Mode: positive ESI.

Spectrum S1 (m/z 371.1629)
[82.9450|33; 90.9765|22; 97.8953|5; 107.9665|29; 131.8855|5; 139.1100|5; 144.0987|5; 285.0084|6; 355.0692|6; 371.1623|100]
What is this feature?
Reads as siloxane background ion. A better scan would help confirm this. (p = 0.93). Elutes at 11.6 min.

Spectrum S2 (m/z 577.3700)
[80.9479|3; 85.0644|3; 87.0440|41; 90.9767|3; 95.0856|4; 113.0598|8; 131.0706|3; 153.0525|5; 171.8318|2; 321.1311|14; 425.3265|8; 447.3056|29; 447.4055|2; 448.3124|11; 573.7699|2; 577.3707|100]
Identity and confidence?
Tentative composition C31H54NaO8+. Elutes at 11.6 min.
Peak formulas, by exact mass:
577.3707: C31H54NaO8+ precursor
447.3056: C25H44NaO5+
321.1311: C15H22NaO6+
153.0525: C6H10NaO3+
131.0706: C6H11O3+
113.0598: C6H9O2+
95.0856: C7H11+
87.0440: C4H7O2+
85.0644: C5H9O+

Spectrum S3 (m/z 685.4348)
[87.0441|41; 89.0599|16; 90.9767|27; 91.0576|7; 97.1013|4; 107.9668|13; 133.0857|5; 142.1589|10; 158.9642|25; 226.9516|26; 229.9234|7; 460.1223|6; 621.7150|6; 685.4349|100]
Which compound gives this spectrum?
The ion is C42H63NaO4P+. Another ion of the same compound would help confirm this. Elutes at 11.6 min.

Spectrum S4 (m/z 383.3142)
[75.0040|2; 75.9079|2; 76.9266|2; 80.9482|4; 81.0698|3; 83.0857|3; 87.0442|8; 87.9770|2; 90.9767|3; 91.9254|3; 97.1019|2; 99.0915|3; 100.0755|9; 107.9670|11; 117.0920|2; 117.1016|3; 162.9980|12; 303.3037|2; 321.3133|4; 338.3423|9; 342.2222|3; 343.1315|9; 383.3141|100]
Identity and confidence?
Tentative composition C21H44NaO4+. Another ion of the same compound would help confirm this. Elutes at 11.6 min.

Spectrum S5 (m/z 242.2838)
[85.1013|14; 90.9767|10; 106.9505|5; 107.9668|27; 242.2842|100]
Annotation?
The ion is C16H36N+. Elutes at 11.7 min.

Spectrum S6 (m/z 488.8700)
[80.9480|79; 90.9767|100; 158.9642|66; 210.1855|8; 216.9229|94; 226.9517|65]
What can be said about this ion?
Reads as inorganic or metal-containing ion. (p = 0.80). Elutes at 11.7 min.

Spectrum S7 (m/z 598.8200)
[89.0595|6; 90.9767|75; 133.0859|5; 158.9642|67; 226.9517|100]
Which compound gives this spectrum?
Reads as inorganic or metal-containing ion. (p = 0.80). Elutes at 11.7 min.

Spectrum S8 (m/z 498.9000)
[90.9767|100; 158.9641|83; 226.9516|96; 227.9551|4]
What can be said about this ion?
Likely salt cluster ion: C7H3O10F6Na6+. (p = 0.96). Elutes at 11.8 min.

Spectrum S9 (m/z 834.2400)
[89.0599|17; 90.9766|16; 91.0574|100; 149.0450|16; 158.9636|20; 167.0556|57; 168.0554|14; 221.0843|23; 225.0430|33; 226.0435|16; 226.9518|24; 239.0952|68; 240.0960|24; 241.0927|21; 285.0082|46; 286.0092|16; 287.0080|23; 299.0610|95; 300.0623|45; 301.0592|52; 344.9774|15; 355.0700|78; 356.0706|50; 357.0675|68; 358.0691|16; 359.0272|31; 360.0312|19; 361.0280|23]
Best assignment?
Unassigned. Elutes at 11.8 min.

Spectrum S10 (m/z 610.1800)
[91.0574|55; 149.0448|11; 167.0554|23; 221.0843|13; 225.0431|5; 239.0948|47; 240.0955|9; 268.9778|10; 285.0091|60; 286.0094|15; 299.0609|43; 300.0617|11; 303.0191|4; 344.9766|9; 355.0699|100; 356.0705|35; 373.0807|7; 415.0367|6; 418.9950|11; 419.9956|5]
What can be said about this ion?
Reads as siloxane background ion. (p = 0.95). Elutes at 11.8 min.

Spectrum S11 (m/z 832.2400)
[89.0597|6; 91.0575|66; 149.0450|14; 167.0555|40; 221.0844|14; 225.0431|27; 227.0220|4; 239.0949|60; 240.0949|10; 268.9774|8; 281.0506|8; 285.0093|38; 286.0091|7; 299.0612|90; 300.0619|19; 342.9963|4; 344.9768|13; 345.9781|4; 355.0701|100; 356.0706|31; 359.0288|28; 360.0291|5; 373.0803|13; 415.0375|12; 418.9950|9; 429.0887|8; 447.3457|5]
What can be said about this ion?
Reads as siloxane background ion. (p = 0.95). Elutes at 11.8 min.

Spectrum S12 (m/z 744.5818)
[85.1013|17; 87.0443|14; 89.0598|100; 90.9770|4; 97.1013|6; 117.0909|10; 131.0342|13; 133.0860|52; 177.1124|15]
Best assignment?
Tentatively CCCCCCCCCCCCCCCCOCCOCCOCCOCCOCCOCCOCCOCCOCCOCCOCCO or a related isomer (C38H78O12, [M+NH4]+). (p = 0.62). Elutes at 11.8 min.
Ranked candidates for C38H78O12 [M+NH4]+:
CCCCCCCCCCCCCCCCOCCOCCOCCOCCOCCOCCOCCOCCOCCOCCOCCO, p=0.62
other, p=0.38
Peak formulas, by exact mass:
177.1124: C8H17O4+
133.0860: C6H13O3+
131.0342: C5H7O4+
117.0909: C6H13O2+
97.1013: C7H13+
89.0598: C4H9O2+
87.0443: C4H7O2+
85.1013: C6H13+

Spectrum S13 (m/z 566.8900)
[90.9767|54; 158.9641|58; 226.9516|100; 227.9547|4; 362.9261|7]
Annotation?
Reads as inorganic or metal-containing ion. (p = 0.80). Elutes at 11.8 min.

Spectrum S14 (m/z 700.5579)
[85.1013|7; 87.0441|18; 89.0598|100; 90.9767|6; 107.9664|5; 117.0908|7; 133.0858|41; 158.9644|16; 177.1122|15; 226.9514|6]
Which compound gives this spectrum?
Tentatively CCCCCCCCCCCCCCCCOCCOCCOCCOCCOCCOCCOCCOCCOCCOCCO or a related isomer (C36H74O11, [M+NH4]+). (p = 0.52). Elutes at 11.8 min.
Ranked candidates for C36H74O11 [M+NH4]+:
CCCCCCCCCCCCCCCCOCCOCCOCCOCCOCCOCCOCCOCCOCCOCCO, p=0.52
other, p=0.48
Peak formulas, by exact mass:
177.1122: C8H17O4+
133.0858: C6H13O3+
117.0908: C6H13O2+
89.0598: C4H9O2+
87.0441: C4H7O2+
85.1013: C6H13+

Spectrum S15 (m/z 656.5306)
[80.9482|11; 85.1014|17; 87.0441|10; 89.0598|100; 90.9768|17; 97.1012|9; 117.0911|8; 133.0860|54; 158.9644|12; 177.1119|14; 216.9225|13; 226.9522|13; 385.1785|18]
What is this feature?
Tentatively CCCCCCCCCCCCCCCCOCCOCCOCCOCCOCCOCCOCCOCCOCCO or a related isomer (C34H70O10, [M+NH4]+). Likely class: Organooxygen compounds. (p = 0.63). Elutes at 11.8 min.
Ranked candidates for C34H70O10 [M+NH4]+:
CCCCCCCCCCCCCCCCOCCOCCOCCOCCOCCOCCOCCOCCOCCO, p=0.63
other, p=0.37
Peak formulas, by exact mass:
117.0911: C6H13O2+
97.1012: C7H13+
87.0441: C4H7O2+
85.1014: C6H13+

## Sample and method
Instrument: Q Exactive
Study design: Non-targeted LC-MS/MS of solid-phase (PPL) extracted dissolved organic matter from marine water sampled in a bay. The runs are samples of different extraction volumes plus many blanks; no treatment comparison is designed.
Run type: blank
Method: positive mode
Study: Marine DOM Hawaii K-Bay Survey
Accession: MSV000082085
